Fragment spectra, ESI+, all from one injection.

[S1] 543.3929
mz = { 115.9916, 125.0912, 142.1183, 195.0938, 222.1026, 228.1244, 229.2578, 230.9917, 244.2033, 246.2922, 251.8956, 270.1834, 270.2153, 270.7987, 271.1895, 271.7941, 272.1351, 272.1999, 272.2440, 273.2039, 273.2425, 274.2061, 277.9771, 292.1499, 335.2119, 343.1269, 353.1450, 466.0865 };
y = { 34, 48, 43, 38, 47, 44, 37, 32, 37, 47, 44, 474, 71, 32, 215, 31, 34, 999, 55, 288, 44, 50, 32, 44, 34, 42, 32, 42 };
Best ion formula, uncertain: C36H51N2O2+. This scan alone may not settle the call. Estimated probability 0.81. Observed at 375 s.
Peak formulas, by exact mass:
- 270.1834 C18H24NO+
- 272.1999 C18H26NO+

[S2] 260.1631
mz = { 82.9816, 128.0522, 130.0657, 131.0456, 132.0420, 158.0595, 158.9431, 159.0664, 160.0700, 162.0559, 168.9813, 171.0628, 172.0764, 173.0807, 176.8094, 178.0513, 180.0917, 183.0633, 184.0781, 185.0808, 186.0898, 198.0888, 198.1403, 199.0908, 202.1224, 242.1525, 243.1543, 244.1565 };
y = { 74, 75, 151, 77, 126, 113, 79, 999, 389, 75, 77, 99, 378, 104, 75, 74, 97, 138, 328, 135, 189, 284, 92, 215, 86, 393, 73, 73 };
C16H22NO2+; most likely C16H21NO2 as [M+H]+. No structure assigned. Observed at 267 s.

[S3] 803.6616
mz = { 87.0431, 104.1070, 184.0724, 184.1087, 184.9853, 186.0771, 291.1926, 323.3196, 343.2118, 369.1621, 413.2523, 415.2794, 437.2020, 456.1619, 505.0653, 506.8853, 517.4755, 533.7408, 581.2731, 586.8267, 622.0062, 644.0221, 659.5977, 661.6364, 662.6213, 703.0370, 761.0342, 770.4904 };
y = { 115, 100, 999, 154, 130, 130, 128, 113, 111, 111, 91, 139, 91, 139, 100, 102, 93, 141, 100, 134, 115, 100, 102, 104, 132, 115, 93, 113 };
A weak lead: SM 40:0;O4, C45H93N2O8P, [M+H-H2O]+. Estimated probability 0.64. Observed at 432 s.
Peak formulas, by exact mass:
- 87.0431 C4H7O2+
- 104.1070 C5H14NO+
- 184.0724 C5H15NO4P+
- 184.1087 C6H19NO3P+
- 184.9853 C3H6O7P+
- 186.0771 C8H12NO4+
- 517.4755 C31H66O3P+
- 662.6213 C39H85NO4P+

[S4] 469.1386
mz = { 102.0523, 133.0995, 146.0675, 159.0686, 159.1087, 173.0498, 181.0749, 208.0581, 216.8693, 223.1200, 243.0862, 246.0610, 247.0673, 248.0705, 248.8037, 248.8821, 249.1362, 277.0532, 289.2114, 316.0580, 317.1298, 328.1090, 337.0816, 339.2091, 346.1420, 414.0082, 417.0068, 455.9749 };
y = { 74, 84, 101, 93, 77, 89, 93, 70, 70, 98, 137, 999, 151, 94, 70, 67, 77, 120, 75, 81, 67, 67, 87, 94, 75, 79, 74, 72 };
Best ion formula, uncertain: C26H18N6NaO2+. This ion alone may not settle the call. Estimated probability 0.59. Observed at 260 s.
Peak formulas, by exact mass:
- 208.0581 C9H7N5Na+
- 248.0705 C16H10NO2+

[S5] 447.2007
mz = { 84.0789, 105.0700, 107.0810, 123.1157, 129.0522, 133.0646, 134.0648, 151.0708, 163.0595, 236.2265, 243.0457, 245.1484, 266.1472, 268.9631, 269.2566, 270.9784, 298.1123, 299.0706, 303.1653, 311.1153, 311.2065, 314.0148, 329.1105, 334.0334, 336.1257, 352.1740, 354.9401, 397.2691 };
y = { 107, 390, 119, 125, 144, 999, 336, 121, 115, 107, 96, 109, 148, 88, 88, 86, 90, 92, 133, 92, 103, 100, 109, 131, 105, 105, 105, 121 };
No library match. No formula scored well. By mass alone: 107.0810 C3H11N2O2+, 105.0700 C8H9+. Observed at 321 s.

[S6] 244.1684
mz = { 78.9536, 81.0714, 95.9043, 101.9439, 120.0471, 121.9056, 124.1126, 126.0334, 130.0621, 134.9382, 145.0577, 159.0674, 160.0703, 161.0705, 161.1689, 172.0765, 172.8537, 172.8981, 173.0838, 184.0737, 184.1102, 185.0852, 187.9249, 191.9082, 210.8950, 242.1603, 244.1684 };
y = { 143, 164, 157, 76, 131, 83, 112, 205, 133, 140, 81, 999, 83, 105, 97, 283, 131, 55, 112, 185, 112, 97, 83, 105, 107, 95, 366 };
C16H22NO+; most likely C16H21NO as [M+H]+. No structure assigned. Class: Quinolines and derivatives. Estimated probability 0.81. Observed at 343 s.
Peak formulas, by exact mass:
- 124.1126 C8H14N+
- 172.0765 C11H10NO+ (loss of C5H12)
- 244.1684 C16H22NO+ precursor
Possible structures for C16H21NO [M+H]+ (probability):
- 0.19 HHQ, CCCCCCCc1cc(=O)c2ccccc2[nH]1
- 0.15 2-(5-methylhexyl)-1H-quinolin-4-one, CC(C)CCCCc1cc(=O)c2ccccc2[nH]1
- 0.66 not listed

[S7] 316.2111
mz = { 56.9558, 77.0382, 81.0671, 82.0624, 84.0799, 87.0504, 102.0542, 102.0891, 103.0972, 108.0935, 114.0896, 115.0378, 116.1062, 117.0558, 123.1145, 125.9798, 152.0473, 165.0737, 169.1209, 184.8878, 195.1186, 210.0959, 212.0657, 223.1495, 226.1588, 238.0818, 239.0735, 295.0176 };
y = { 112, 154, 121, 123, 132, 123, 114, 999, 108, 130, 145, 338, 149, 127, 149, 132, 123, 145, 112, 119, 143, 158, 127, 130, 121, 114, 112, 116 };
Best ion formula, uncertain: C16H30NO5+. This spectrum alone may not be enough to confirm it. Observed at 180 s.

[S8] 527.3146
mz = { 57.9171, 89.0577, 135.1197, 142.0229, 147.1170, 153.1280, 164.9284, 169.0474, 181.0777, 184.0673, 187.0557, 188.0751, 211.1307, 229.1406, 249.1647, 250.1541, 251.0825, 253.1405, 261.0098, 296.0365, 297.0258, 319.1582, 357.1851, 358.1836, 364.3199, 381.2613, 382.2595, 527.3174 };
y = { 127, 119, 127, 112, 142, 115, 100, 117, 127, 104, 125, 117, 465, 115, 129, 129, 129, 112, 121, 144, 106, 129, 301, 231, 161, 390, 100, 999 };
Best ion formula, uncertain: C26H48NaO9+. This scan alone may not settle the call. Observed at 442 s.

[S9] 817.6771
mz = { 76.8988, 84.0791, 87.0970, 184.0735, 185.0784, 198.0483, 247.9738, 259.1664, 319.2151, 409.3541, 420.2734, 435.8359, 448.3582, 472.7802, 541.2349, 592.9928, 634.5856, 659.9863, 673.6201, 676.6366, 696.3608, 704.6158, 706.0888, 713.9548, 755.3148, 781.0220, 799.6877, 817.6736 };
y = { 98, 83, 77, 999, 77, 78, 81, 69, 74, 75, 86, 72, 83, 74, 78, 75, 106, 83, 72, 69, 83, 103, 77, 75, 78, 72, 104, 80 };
A weak lead: PC O-38:2, C46H90NO7P, [M+NH4]+. Estimated probability 0.56. Observed at 418 s.
Peak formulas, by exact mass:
- 184.0735 C5H15NO4P+
- 259.1664 C12H23N2O4+
- 409.3541 C21H50N2O3P+
- 634.5856 C37H81NO4P+
- 676.6366 C40H87NO4P+
- 817.6736 C46H94N2O7P+ precursor

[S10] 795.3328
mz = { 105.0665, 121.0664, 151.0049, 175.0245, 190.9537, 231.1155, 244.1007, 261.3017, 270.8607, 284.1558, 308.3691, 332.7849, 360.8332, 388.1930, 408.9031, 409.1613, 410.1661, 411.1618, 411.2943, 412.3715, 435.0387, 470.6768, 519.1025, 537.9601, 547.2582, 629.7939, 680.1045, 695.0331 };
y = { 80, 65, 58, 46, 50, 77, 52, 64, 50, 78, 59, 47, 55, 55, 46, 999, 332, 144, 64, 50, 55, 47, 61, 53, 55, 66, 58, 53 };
Best ion formula, uncertain: C44H52NaO12+. This ion alone may not settle the call. Estimated probability 0.62. Observed at 338 s.
Peak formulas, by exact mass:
- 175.0245 C6H7O6+
- 519.1025 C29H20NaO8+
- 547.2582 C29H39O10+

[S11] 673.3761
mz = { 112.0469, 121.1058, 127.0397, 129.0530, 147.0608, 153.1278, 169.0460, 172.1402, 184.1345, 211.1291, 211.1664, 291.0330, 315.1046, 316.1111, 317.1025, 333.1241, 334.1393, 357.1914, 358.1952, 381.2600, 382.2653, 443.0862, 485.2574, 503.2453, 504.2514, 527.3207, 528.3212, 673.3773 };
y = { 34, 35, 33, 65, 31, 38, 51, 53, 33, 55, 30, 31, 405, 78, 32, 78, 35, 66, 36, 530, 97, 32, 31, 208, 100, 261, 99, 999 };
[M+Na]+ of C32H58O13; a weak lead is Rha-Rha-C10-C10, CCCCCCCC(CC(=O)O)OC(=O)CC(CCCCCCC)OC1OC(C)C(O)C(O)C1OC1OC(C)C(O)C(O)C1O or something close to it. Class: Fatty Acyls. Estimated probability 0.63. Observed at 413 s.
Peak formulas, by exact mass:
- 127.0397 C6H7O3+
- 129.0530 C4H10NaO3+
- 153.1278 C10H17O+
- 169.0460 C6H10NaO4+
- 211.1291 C10H20NaO3+
- 211.1664 C11H24NaO2+
- 315.1046 C12H20NaO8+
- 317.1025 C17H17O6+
- 381.2600 C20H38NaO5+
- 485.2574 C21H41O12+
- 673.3773 C32H58NaO13+ precursor
Possible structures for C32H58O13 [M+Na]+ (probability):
- 0.63 Rha-Rha-C10-C10, CCCCCCCC(CC(=O)O)OC(=O)CC(CCCCCCC)OC1OC(C)C(O)C(O)C1OC1OC(C)C(O)C(O)C1O
- 0.06 CCCCCCCC(CC(=O)O)OC(=O)CC(CCCCCCC)OC1OC(C)C(O)C(OC2OC(C)C(O)C(O)C2O)C1O
- 0.05 CCCCCCCC(CC(=O)O)OC(=O)CC(CCCCCCC)OC1(OC2OC(C)C(O)C(O)C2O)COC(C)C(O)C1O
- 0.04 CCCCCC(C)C(CC(=O)O)OC(=O)CC(OC1OC(C)C(O)C(O)C1OC1OC(C)C(O)C(O)C1O)C(C)CCCCC
- 0.22 not listed

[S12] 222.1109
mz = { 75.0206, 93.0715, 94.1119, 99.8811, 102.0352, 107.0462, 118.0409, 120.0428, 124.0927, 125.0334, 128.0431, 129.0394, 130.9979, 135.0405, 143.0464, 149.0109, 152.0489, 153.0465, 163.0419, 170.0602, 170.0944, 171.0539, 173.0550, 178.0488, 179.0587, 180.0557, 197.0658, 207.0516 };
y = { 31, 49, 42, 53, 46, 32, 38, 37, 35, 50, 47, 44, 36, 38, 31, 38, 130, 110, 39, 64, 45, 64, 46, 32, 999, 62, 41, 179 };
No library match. Tentative formulas, best first: C12H16NO3+ (40% of fragment height). Observed at 295 s.

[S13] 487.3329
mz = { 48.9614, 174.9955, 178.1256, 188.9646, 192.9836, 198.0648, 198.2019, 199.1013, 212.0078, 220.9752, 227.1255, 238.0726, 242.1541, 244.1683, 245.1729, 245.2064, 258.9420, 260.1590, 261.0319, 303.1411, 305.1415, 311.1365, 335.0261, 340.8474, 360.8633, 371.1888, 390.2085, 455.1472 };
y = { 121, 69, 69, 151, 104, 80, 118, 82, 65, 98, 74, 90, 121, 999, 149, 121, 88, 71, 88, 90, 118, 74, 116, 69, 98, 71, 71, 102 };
Best ion formula, uncertain: C32H43N2O2+. Estimated probability 0.54. Observed at 330 s.
Peak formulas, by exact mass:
- 242.1541 C16H20NO+
- 244.1683 C16H22NO+

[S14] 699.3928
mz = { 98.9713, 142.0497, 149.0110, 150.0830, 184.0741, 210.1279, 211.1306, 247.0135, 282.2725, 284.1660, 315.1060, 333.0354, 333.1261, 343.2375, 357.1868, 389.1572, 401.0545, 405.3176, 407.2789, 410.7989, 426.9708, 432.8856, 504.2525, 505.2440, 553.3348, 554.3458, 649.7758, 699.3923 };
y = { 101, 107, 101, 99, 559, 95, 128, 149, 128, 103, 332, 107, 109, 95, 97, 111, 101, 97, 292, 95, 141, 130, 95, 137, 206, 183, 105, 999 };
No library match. No formula scored well. Mass differences fit C6H10O4 to 553.3348. By mass alone: 142.0497 C6H8NO3+. Observed at 437 s.

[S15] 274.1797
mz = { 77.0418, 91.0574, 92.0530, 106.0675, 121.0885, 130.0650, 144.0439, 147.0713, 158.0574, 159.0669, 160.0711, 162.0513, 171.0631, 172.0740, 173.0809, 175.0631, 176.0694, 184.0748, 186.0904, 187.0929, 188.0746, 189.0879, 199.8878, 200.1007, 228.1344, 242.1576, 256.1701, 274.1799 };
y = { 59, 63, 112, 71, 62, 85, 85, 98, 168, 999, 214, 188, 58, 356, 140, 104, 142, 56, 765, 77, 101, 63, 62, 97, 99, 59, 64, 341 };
C17H24NO2+; most likely C17H23NO2 as [M+H]+. No structure assigned. This scan alone may not settle the call. Estimated probability 0.76. Observed at 353 s.
Peak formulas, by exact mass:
- 130.0650 C9H8N+
- 144.0439 C9H6NO+
- 176.0694 C10H10NO2+ (loss of C7H14)
- 186.0904 C12H12NO+ (loss of C5H12O)
- 256.1701 C17H22NO+ (loss of H2O)
- 274.1799 C17H24NO2+ precursor
Possible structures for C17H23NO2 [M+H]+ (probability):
- 0.05 2-heptyl-1-methoxy-4(1H)-quinolinone, CCCCCCCc1cc(=O)c2ccccc2n1OC
- 0.05 2-(8-hydroxyoctyl)-1H-quinolin-4-one, O=c1cc(CCCCCCCCO)[nH]c2ccccc12
- 0.03 2-n-octyl-4-hydroxyquinoline N-oxide, CCCCCCCCc1cc(O)c2ccccc2[n+]1[O-]
- 0.87 not listed

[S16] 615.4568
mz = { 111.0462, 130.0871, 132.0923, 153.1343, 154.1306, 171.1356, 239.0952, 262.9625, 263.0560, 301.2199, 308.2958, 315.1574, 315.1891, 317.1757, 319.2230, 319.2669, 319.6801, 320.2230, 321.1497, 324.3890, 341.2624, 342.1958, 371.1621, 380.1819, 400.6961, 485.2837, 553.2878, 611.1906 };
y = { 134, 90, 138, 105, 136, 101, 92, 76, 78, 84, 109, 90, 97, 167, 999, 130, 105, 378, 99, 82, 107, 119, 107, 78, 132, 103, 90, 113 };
Ion formula C36H64NaO6+; adduct and structure open. This scan alone may not settle the call. Some main peaks are unassigned, so the spectrum may be mixed. Observed at 416 s.

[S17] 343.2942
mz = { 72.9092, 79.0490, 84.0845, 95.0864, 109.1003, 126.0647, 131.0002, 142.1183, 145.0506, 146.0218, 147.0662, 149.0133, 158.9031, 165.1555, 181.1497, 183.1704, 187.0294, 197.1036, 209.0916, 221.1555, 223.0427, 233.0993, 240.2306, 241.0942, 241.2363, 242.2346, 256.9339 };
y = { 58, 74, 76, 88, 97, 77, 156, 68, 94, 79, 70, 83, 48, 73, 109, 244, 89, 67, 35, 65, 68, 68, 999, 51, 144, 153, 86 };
Best ion formula, uncertain: C19H39N2O3+. Class: Carboxylic acids and derivatives. Estimated probability 0.90. Observed at 326 s.
Peak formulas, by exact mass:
- 95.0864 C7H11+
- 109.1003 C8H13+
- 240.2306 C15H30NO+

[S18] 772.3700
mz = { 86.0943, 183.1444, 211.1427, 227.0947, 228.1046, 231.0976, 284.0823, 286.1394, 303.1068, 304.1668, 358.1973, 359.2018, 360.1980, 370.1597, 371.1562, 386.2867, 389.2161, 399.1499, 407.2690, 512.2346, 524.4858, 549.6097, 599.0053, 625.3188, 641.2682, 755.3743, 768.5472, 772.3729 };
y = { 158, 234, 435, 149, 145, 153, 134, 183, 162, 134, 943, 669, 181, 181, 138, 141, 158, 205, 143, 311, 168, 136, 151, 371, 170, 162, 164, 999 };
C33H54N7O14+; most likely C33H53N7O14 as [M+H]+. No structure assigned. This scan alone may not settle the call. Estimated probability 0.73. Observed at 193 s.
Peak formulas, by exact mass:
- 304.1668 C16H22N3O3+
- 407.2690 C26H35N2O2+
- 641.2682 C28H41N4O13+
- 772.3729 C33H54N7O14+ precursor

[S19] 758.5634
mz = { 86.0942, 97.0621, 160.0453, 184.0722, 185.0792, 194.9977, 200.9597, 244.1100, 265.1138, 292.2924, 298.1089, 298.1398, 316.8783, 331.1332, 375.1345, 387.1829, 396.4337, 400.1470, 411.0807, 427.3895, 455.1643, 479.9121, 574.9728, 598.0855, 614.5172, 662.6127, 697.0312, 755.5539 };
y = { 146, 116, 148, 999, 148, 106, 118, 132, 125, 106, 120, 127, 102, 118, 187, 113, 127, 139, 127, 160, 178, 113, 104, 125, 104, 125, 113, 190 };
Best ion formula, uncertain: C42H81NO8P+. This scan alone may not settle the call. Observed at 434 s.

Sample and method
Study organism: Homo sapiens
Acquired on: maXis
Preparation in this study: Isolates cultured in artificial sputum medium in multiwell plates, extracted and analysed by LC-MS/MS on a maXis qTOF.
Medium: artificial sputum medium
Material: culture
Study: CF Strains ASM Media
Tags: Cystic Fibrosis, isolates, pathogen
MassIVE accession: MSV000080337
